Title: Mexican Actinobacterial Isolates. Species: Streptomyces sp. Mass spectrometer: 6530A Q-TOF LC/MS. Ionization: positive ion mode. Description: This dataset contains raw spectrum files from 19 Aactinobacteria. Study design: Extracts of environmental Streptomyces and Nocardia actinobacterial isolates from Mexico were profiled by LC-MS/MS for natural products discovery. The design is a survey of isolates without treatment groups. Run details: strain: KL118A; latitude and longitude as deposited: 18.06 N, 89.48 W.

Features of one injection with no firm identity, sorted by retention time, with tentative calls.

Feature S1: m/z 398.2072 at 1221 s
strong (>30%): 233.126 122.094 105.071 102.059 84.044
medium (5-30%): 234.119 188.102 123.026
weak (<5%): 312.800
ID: C22H28N3O4+; most likely C22H27N3O4 as [M+H]+. No structure assigned. Confidence 0.86.
Chance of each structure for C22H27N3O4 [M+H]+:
  NC(Cc1ccccc1)C(=O)NC(CCC(=O)O)C(=O)NCCc1ccccc1 (in silico) (0.18)
  NC(CCC(=O)O)C(=O)NC(Cc1ccccc1)C(=O)NCCc1ccccc1 (in silico) (0.03)
  not listed (0.79)
Peak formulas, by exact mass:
  233.126 = C13H17N2O2+
  188.102 = C7H14N3O3+
  122.094 = C8H12N+
  105.071 = C8H9+
  84.044 = C4H6NO+

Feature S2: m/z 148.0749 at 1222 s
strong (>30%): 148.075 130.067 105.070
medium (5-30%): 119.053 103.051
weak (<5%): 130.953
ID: Composition C9H10NO+; not identified further. A better scan would help confirm this.

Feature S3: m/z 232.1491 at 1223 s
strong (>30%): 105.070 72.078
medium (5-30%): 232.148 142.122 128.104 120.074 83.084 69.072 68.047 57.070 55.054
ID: Low-mass fragments fit 57.070 C4H9+, 55.054 C4H7+.
